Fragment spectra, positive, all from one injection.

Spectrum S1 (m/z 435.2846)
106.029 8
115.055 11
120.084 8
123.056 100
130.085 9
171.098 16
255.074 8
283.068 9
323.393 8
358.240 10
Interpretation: Tentative composition C27H40NaO3+. Another ion of the same compound would help confirm this. Some main peaks are unassigned, so the spectrum may be mixed. Retention 323 s.

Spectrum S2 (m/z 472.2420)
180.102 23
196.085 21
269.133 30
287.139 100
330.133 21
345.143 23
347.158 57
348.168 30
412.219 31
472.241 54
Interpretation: C25H34N3O6+; most likely C25H33N3O6 as [M+H]+. No structure assigned. This scan alone may not settle the call. Estimated probability 0.84. Retention 348 s.
Peaks:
180.102: C10H14NO2+
196.085: C12H10N3+
287.139: C16H19N2O3+
330.133: C18H20NO5+
345.143: C18H21N2O5+
347.158: C18H23N2O5+
412.219: C23H30N3O4+ (C2H4O2 lost)
472.241: precursor

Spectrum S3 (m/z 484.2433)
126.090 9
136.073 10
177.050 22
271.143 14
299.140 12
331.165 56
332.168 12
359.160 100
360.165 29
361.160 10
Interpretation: Ion formula C26H34N3O6+; adduct and structure open. Likely class: Tetrapyrroles and derivatives. This scan alone may not settle the call. Estimated probability 0.93. Retention 342 s.
Peaks:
126.090: C7H12NO+
177.050: C5H9N2O5+
271.143: C16H19N2O2+
299.140: C17H19N2O3+
331.165: C18H23N2O4+
359.160: C19H23N2O5+

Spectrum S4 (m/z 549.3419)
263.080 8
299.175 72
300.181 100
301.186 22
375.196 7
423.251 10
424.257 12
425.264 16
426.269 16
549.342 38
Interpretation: C32H45N4O4+; most likely C32H44N4O4 as [M+H]+. No structure assigned. This scan alone may not settle the call. Estimated probability 0.75. Retention 359 s.
Peaks:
375.196: C25H27O3+
423.251: C27H35O4+
424.257: C25H34N3O3+
425.264: C29H33N2O+
549.342: precursor

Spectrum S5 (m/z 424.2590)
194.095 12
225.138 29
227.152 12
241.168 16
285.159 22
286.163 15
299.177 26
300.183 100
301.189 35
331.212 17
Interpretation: Formula candidates: C25H34N3O3+ (84% of fragment height). Retention 353 s.

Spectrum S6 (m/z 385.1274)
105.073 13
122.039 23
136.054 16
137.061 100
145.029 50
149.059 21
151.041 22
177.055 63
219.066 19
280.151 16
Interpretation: C21H21O7+; most likely C21H20O7 as [M+H]+. No structure assigned. Estimated probability 0.78. Retention 337 s.
Ranked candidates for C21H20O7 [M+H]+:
Calebin A, COc1cc(C=CC(=O)COC(=O)C=Cc2ccc(O)c(OC)c2)ccc1O 19%
COc1cc(C=CC(=O)CC(=O)C=Cc2ccc(O)c(OCO)c2)ccc1O 11%
COc1cc(C=CC(=O)CC(=O)C2OC2c2ccc(O)c(OC)c2)ccc1O 11%
COc1cc(C=CC(=O)CC(=O)C=Cc2cc(O)c(O)c(OC)c2)ccc1O 11%
COc1cc(C=CC(=O)OCC(=O)c2ccc3c(c2)OCCCO3)ccc1O 7%
something else 41%
Peaks:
137.061: C8H9O2+
145.029: C9H5O2+
149.059: C9H9O2+
151.041: C8H7O3+
177.055: C10H9O3+
219.066: C12H11O4+

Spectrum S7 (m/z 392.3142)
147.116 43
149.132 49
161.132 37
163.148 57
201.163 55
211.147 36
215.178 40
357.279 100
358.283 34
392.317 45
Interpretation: Tentative composition C24H42NO3+. Likely class: Steroids and steroid derivatives. Estimated probability 0.76. Retention 348 s.
Peaks:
147.116: C11H15+
149.132: C11H17+
161.132: C12H17+
163.148: C12H19+
201.163: C15H21+
211.147: C16H19+
215.178: C16H23+
357.279: C24H37O2+ (H2O + NH3 lost)
392.317: precursor

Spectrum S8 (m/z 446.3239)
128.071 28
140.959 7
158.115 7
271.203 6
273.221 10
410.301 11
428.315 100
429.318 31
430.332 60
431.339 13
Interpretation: Ion formula C27H44NO4+; adduct and structure open. Likely class: Steroids and steroid derivatives. This scan alone may not settle the call. Estimated probability 0.98. Retention 340 s.
Peaks:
128.071: C6H10NO2+
271.203: C19H27O+
273.221: C19H29O+
428.315: C27H42NO3+ (H2O lost)

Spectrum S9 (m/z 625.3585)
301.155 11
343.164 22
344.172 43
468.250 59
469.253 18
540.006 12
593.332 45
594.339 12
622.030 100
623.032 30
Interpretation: C34H49N4O7+; most likely C34H48N4O7 as [M+H]+. No structure assigned. Likely class: Tetrapyrroles and derivatives. Estimated probability 0.90. Retention 335 s.
Peaks:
301.155: C17H21N2O3+
593.332: C33H45N4O6+ (CH4O lost)

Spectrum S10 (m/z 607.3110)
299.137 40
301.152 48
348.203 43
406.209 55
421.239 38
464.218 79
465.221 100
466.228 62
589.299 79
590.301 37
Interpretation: C33H43N4O7+; most likely C33H42N4O7 as [M+H]+. No structure assigned. Likely class: Tetrapyrroles and derivatives. This scan alone may not settle the call. Estimated probability 0.87. Retention 368 s.
Peaks:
465.221: C30H29N2O3+
466.228: C26H32N3O5+
589.299: C33H41N4O6+ (H2O lost)

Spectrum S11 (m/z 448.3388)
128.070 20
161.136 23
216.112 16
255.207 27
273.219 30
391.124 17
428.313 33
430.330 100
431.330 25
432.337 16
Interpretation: Tentative composition C27H46NO4+. Some main peaks are unassigned, so the spectrum may be mixed. Retention 347 s.

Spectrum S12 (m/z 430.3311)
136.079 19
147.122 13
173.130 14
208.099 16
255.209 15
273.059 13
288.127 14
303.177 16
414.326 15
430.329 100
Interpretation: Tentative composition C27H44NO3+. This scan alone may not settle the call. Some main peaks are unassigned, so the spectrum may be mixed. Retention 329 s.

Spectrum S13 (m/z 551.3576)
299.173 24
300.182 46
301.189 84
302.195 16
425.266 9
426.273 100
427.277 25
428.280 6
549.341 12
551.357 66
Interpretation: Tentative composition C32H47N4O4+. Estimated probability 0.50. Retention 369 s.
Peaks:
425.266: C27H37O4+
426.273: C25H36N3O3+
551.357: precursor

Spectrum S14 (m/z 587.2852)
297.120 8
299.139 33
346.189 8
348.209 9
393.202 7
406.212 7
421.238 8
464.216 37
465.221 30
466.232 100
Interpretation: Tentative composition C33H39N4O6+. This scan alone may not settle the call. Estimated probability 0.78. Retention 366 s.
Ranked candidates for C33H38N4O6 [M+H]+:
C=CC1=C(C)C(Cc2[nH]c(C=c3[nH]c(=CC4=NC(=O)C(C)C4=CC)c(C)c3CCC(=O)O)c(CCC(=O)O)c2C)NC1=O 25%
Phycourobilin, C=CC1=C(C)C(CC2=NC(=Cc3[nH]c(CC4NC(=O)C(C)=C4C=C)c(C)c3CCC(=O)O)C(CCC(=O)O)=C2C)NC1=O 4%
C=CC1=C(C)C(=O)NC1=Cc1[nH]c(Cc2[nH]c(CC3NC(=O)C(C=C)=C3C)c(C)c2CCC(=O)O)c(CCC(=O)O)c1C 3%
C=CC1=C(C)C(=Cc2[nH]c(Cc3[nH]c(CC4NC(=O)C(C)=C4C=C)c(C)c3CCC(=O)O)c(CCC(=O)O)c2C)NC1=O 3%
C=CC1=C(C)C(CC2=NC(=Cc3[nH]c(C=C4NC(=O)C(C)C4=CC)c(C)c3CCC(=O)O)C(CCC(=O)O)=C2C)NC1=O 3%
something else 62%
Peaks:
297.120: C12H17N4O5+
299.139: C17H19N2O3+
406.212: C24H28N3O3+
464.216: C26H30N3O5+
465.221: C30H29N2O3+
466.232: C26H32N3O5+

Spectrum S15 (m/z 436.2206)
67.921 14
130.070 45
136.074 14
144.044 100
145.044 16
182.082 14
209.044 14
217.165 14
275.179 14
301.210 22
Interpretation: C25H30N3O4+; most likely C25H29N3O4 as [M+H]+. No structure assigned. This scan alone may not settle the call. Estimated probability 0.80. Retention 373 s.
Peaks:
144.044: C9H6NO+
182.082: C9H12NO3+

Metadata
Source: Homo sapiens
Instrument: maXis
Study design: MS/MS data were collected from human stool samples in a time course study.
Material: stool
Method: maXis instrument, MS/MS
Dataset: Human Stool Study from Human Stool
Keywords: Human, Time Course, Stool
MassIVE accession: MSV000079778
